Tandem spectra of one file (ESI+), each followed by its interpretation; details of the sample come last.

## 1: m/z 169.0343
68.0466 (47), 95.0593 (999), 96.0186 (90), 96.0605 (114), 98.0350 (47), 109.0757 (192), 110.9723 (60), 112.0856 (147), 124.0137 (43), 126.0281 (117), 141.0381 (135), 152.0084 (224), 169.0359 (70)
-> Composition C5H5N4O3+; not identified further. A better scan would help confirm this. Some main peaks are unassigned, so the spectrum may be mixed. Retention time: 20 s.

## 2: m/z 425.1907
116.0691 (84, C5H10NO2+), 120.0798 (225, C8H10N+), 132.0790 (198), 136.0761 (100, C8H10NO+), 150.0735 (94), 171.0788 (103), 198.0886 (160), 202.0835 (111), 204.1014 (83, C12H14NO2+), 228.1002 (143), 229.1097 (96), 246.1088 (175), 247.1130 (131, C18H15O+ (C2H14N2O7 lost)), 263.1383 (120, C14H19N2O3+ (C6H10O5 lost)), 264.1212 (999), 265.1266 (190), 341.1474 (779), 389.1713 (603, C20H25N2O6+ (2 H2O lost))
-> Ion formula probably C20H29N2O8+. Retention time: 163 s.
Chance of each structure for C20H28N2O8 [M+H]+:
0.17 O=C(CNC(Cc1ccccc1)C(=O)N1CCCC1C(=O)O)C(O)C(O)C(O)CO (in silico)
0.83 something else

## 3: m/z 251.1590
72.0799 (435, C4H10N+ (C6H13NO5 lost)), 84.0797 (190, C5H10N+ (C5H13NO5 lost)), 114.0630 (95), 114.0901 (77, C6H12NO+ (C4H11NO4 lost)), 136.0605 (137, C4H10NO4+ (C6H13NO lost)), 138.0527 (101), 141.1026 (77, C7H13N2O+ (C3H10O4 lost)), 143.0174 (79), 143.0558 (72), 154.0856 (241, C8H12NO2+ (C2H11NO3 lost)), 156.1022 (122, C8H14NO2+ (C2H9NO3 lost)), 162.0753 (126, C6H12NO4+ (C4H11NO lost)), 188.0899 (81, C8H14NO4+ (C2H9NO lost)), 198.1110 (528, C10H16NO3+ (2 H2O + NH3 lost)), 216.0863 (103), 216.1215 (999, C10H18NO4+ (H2O + NH3 lost)), 217.1252 (73), 234.1290 (95)
-> C10H23N2O5+; most likely C10H22N2O5 as [M+H]+. No structure assigned. A better scan would help confirm this. Retention time: 15 s.
Chance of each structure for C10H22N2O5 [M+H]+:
0.08 NCCCCNCC(=O)C(O)C(O)C(O)CO (in silico)
0.05 NCCCCNCC1(O)OCC(O)C(O)C1O (in silico)
0.03 NCCCCNC(C=O)C(O)C(O)C(O)CO (in silico)
0.84 something else

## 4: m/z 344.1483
211.0744 (999, C14H11O2+ (C5H11NO3 lost)), 212.0789 (137), 225.0913 (97, C15H13O2+ (C4H9NO3 lost)), 245.0948 (56, C18H13O+ (CH9NO4 lost)), 263.1035 (108), 285.1115 (123, C17H17O4+ (C2H5NO lost)), 291.1006 (43, C19H15O3+ (2 H2O + NH3 lost)), 344.1471 (136, C19H22NO5+ (precursor))
-> Ion formula probably C19H22NO5+. Retention time: 119 s.

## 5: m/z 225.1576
95.0598 (165, C5H7N2+ (C7H14O2 lost)), 96.0661 (382), 103.0527 (42, C8H7+ (C4H14N2O2 lost)), 109.0745 (133, C6H9N2+ (C6H12O2 lost)), 110.0793 (90), 159.0111 (85), 177.0154 (49), 179.1521 (351), 207.1478 (999, C12H19N2O+ (H2O lost)), 208.1486 (73), 225.1582 (204, C12H21N2O2+ (precursor))
-> Ion formula probably C12H21N2O2+. A better scan would help confirm this. Retention time: 167 s.

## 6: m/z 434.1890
127.0844 (178), 129.1370 (95, C7H17N2+), 169.0961 (657), 183.1116 (91), 201.0687 (432), 202.0727 (81), 215.0831 (73), 235.0538 (79, C11H11N2O2S+ (C6H21N3O2S lost)), 240.1713 (79, C12H22N3O2+ (C5H10N2O2S2 lost)), 257.1983 (99, C12H25N4O2+ (C5H7NO2S2 lost)), 289.1714 (89, C12H25N4O2S+ (C5H7NO2S lost)), 306.1277 (110), 323.1543 (206), 374.1665 (90, C15H28N5O2S2+ (C2H4O2 lost)), 375.1543 (67, C15H27N4O3S2+ (C2H5NO lost)), 392.1777 (224, C15H30N5O3S2+ (C2H2O lost)), 416.1810 (85, C17H30N5O3S2+ (H2O lost)), 434.1896 (999, C17H32N5O4S2+ (precursor))
-> C17H32N5O4S2+; most likely C17H31N5O4S2 as [M+H]+. No structure assigned. Retention time: 25 s.

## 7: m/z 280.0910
84.0800 (76, C5H10N+ (C3H10NaO6P lost)), 86.0952 (94, C5H12N+ (C3H8NaO6P lost)), 95.0609 (105), 104.1064 (302, C5H14NO+ choline), 112.0806 (67), 121.0640 (135), 128.0708 (68, C6H10NO2+ (C2H10NaO4P lost)), 142.0847 (81), 143.0555 (90), 146.9810 (64, C2H5NaO4P+ (C6H15NO2 lost)), 161.0666 (77), 176.9929 (76, C3H7NaO5P+ (C5H13NO lost)), 196.0962 (94), 198.1099 (153, C8H17NNaO3+ (H3O3P lost)), 216.1206 (367), 221.0173 (999, C5H11NaO6P+ (*CCOP(=O)([O-])OCC(O)CO)), 244.1169 (288), 262.1285 (309)
-> [M+Na]+ of C8H20NO6P, probably Glycero-3-phosphocholine, C[N+](C)(C)CCOP(=O)([O-])OCC(O)CO. Class: Glycerophospholipids. Retention time: 14 s.
Chance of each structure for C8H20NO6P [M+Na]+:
0.87 Glycero-3-phosphocholine, C[N+](C)(C)CCOP(=O)([O-])OCC(O)CO
0.13 something else

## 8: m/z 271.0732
118.0642 (44, C8H8N+ (C3H7NO4S lost)), 136.9298 (44), 140.0153 (999, C6H6NOS+ (C5H9NO3 lost)), 141.0181 (91), 166.0308 (243), 182.0236 (48), 208.0390 (110)
-> [M+H]+ of C11H14N2O4S, probably 3-(Cystein-S-yl)paracetamol, CC(=O)Nc1ccc(O)c(SCC(N)C(=O)O)c1. Class: Carboxylic acids and derivatives. Retention time: 32 s.
Chance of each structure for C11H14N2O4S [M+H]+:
0.74 3-(Cystein-S-yl)paracetamol, CC(=O)Nc1ccc(O)c(SCC(N)C(=O)O)c1
0.26 something else

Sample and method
Source: Homo sapiens
Instrument: maXis
Study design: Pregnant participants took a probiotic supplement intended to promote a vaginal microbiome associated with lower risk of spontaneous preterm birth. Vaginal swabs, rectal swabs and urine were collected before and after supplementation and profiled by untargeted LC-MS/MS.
Treatment: after probiotic supplement
Clinical group: pregnant
Material: vaginal swab
Method: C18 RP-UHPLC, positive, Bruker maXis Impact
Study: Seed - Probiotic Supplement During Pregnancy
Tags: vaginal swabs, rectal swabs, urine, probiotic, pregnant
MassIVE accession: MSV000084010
